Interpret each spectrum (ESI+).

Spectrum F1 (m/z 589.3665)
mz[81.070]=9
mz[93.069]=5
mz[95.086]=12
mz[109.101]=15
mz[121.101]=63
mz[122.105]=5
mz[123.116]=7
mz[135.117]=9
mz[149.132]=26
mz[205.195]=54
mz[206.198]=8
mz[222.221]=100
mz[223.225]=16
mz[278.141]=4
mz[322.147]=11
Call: By mass alone: 135.117 C10H15+, 109.101 C8H13+, 95.086 C7H11+, 81.070 C6H9+. Retention time: 6.4 min.

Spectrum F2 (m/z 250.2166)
mz[93.070]=12 [C7H9+]
mz[107.086]=11 [C8H11+]
mz[119.086]=5 [C9H11+]
mz[156.139]=5 [C9H18NO+ loss of C7H10]
mz[250.216]=100 [C16H28NO+ (precursor)]
Call: Ion C16H28NO+, likely [M+H]+ of C16H27NO; structure open. Retention time: 6.0 min.
Structure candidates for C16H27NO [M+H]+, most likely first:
CC(C)C1=CC2C(C)CCC2C(C)(NC=O)CC1 0.11
1-formamido-abeo-pupukeanane, CC(C)C1CC2(C)C3CCC(C)(NC=O)C2CC13 0.10
C=NC1(C)C(O)CC(C(C)C)C2C=C(C)CCC21 (in silico) 0.06
other 0.73

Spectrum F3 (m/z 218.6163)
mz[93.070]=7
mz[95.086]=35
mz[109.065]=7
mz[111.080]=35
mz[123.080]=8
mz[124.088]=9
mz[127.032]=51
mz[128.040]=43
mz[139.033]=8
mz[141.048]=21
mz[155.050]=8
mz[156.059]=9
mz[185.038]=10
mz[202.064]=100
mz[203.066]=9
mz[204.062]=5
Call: No annotation. Retention time: 5.2 min.

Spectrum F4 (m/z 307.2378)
mz[93.070]=3
mz[95.085]=5 [C7H11+]
mz[103.050]=100 [C3H7N2O2+]
mz[104.052]=4
mz[107.085]=4 [C8H11+]
mz[121.101]=5
mz[149.132]=6
mz[205.196]=4
mz[307.237]=65 [C18H31N2O2+ (precursor)]
Call: Ion formula probably C18H31N2O2+. Retention time: 7.7 min.

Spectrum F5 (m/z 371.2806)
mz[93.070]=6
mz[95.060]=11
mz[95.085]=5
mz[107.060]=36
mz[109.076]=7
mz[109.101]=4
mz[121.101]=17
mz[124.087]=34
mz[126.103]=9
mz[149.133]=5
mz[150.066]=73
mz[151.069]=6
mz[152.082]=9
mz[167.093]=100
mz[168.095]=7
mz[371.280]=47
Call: Formula candidates: C22H35N4O+ (92% of fragment height). By mass alone: 109.076 C6H9N2+, 95.085 C7H11+, 95.060 C5H7N2+, 93.070 C7H9+. Retention time: 7.7 min.

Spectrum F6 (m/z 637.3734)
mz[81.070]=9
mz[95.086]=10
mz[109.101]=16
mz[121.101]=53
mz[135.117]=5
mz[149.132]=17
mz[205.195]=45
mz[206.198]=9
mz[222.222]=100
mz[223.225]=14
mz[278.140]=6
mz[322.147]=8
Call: By mass alone: 135.117 C10H15+, 95.086 C7H11+, 81.070 C6H9+. Retention time: 6.8 min.

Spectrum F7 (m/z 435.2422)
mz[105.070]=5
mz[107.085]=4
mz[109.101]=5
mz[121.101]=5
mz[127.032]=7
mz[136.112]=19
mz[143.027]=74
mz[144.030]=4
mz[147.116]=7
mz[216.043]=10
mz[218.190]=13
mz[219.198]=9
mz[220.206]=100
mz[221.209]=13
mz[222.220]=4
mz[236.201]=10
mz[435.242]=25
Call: By mass alone: 147.116 C11H15+, 136.112 C9H14N+. Retention time: 7.0 min.

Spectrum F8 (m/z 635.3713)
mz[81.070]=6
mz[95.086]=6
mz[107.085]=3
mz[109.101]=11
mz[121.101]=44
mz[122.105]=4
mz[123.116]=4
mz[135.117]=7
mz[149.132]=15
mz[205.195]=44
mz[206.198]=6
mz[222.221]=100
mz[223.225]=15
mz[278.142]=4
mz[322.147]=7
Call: By mass alone: 135.117 C10H15+, 109.101 C8H13+, 95.086 C7H11+, 81.070 C6H9+. Retention time: 6.5 min.

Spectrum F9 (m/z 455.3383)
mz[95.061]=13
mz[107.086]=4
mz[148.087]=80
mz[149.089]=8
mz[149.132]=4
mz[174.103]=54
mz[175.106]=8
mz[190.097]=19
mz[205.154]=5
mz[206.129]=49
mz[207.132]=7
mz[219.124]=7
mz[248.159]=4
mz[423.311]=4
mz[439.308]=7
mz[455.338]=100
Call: By mass alone: 107.086 C8H11+, 95.061 C5H7N2+. Retention time: 7.8 min.

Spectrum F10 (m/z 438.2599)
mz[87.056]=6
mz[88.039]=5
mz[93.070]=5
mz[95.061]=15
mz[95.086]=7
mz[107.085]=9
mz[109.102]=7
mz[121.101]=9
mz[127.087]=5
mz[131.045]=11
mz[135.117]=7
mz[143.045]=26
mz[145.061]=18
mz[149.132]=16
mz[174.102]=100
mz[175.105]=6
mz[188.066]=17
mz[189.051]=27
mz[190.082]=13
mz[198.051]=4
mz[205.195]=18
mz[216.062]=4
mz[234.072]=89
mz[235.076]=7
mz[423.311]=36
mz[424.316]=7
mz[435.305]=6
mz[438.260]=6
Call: By mass alone: 135.117 C10H15+, 109.102 C8H13+, 107.085 C8H11+, 95.086 C7H11+, 95.061 C5H7N2+, 93.070 C7H9+, 87.056 C3H7N2O+. Retention time: 7.8 min.

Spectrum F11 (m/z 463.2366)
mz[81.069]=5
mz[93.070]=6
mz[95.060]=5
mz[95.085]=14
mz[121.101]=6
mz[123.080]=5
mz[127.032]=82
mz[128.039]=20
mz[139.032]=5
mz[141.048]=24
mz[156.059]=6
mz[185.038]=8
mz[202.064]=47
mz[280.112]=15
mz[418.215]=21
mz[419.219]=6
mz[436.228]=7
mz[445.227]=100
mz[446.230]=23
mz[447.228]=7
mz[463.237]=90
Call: Formula candidates: C23H35N4O4S+ (97% of fragment height). Precursor loses H2O to 445.227, CH3NO to 418.215. By mass alone: 95.085 C7H11+, 93.070 C7H9+. Retention time: 5.2 min.

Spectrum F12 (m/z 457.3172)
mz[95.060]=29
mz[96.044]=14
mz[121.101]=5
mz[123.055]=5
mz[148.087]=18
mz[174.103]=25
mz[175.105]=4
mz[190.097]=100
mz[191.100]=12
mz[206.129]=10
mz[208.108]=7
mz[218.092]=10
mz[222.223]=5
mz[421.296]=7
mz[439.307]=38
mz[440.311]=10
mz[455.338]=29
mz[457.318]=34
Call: Formula candidates: C26H41N4O3+ (84% of fragment height). Precursor loses H2O to 439.307. By mass alone: 95.060 C5H7N2+. Retention time: 7.7 min.

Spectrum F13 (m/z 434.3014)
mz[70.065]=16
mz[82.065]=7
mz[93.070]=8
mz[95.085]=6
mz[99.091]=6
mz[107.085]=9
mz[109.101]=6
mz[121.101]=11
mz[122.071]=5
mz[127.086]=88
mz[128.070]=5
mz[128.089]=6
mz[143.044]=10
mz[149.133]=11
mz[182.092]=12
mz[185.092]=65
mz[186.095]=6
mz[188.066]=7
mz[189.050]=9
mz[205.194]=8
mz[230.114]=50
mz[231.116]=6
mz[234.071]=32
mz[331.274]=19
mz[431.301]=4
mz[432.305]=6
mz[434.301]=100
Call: By mass alone: 143.044 C5H7N2O3+, 109.101 C8H13+, 107.085 C8H11+, 99.091 C5H11N2+, 93.070 C7H9+, 82.065 C5H8N+, 70.065 C4H8N+. Retention time: 7.8 min.

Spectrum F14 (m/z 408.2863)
mz[93.070]=5 [C7H9+]
mz[95.086]=7 [C7H11+]
mz[101.071]=10 [C4H9N2O+]
mz[102.055]=8 [C4H8NO2+]
mz[107.086]=6 [C8H11+]
mz[109.101]=5 [C8H13+]
mz[113.071]=10 [C5H9N2O+]
mz[149.133]=6
mz[159.076]=100 [C6H11N2O3+]
mz[160.079]=7
mz[204.098]=67 [C7H14N3O4+]
mz[205.101]=5
mz[205.195]=7 [C15H25+]
mz[408.286]=40 [C22H38N3O4+ (precursor)]
Call: Ion formula probably C22H38N3O4+. Retention time: 7.7 min.

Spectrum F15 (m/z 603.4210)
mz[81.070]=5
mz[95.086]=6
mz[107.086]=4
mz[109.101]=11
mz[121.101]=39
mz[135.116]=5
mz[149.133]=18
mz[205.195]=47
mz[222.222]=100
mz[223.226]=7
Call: Formula candidates: C31H59N2O9+ (94% of fragment height). By mass alone: 109.101 C8H13+, 95.086 C7H11+. Retention time: 6.6 min.

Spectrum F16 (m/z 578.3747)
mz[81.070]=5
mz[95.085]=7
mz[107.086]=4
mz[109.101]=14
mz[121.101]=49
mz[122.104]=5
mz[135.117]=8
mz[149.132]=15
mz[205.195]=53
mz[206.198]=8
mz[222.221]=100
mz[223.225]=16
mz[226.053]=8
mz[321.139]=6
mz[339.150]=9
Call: By mass alone: 135.117 C10H15+, 109.101 C8H13+, 95.085 C7H11+. Retention time: 6.5 min.

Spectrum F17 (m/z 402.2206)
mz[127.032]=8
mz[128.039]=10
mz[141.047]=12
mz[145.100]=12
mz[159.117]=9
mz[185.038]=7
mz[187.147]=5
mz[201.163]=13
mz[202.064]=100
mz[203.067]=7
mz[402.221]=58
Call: Formula candidates: C22H32N3O2S+ (100% of fragment height). By mass alone: 159.117 C12H15+. Retention time: 6.1 min.

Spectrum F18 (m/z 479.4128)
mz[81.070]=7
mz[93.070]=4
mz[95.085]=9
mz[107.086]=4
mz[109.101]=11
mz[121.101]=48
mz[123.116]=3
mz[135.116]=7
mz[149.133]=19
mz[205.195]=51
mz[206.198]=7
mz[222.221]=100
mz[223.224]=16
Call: By mass alone: 109.101 C8H13+, 95.085 C7H11+, 81.070 C6H9+. Retention time: 7.0 min.

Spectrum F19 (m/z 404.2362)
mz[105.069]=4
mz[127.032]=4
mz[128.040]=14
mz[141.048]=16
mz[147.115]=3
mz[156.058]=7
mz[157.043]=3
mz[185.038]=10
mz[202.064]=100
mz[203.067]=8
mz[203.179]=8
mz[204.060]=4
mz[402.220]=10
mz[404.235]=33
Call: Formula candidates: C22H34N3O2S+ (93% of fragment height). Retention time: 6.0 min.

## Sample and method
Species: Dictyonella (sponge)
Material: frozen sponge tissue
Method: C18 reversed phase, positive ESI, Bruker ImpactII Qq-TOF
Setting: Solomon Islands
Extract: dichloromethane-methanol (1:1)
Title: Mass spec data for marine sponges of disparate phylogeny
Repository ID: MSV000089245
